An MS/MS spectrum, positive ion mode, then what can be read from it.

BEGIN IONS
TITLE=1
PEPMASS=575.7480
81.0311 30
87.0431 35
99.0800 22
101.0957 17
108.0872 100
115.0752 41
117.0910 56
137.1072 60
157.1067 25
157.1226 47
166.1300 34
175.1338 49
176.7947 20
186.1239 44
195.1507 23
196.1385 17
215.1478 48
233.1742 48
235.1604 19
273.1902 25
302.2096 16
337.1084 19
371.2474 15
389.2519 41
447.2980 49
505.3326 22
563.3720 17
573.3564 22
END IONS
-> Fragments with one fitting formula: 157.1226 C9H17O2+, 137.1072 C8H13N2+, 117.0910 C6H13O2+, 87.0431 C4H7O2+. Observed at 552 s.

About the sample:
Organism or sample type: Homo sapiens
Instrument: maXis
Preparation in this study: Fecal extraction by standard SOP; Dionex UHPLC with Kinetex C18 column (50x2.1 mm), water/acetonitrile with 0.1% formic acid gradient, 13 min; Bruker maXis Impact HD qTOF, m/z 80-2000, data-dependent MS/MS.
Material: feces
Dataset: Danone fermentation study
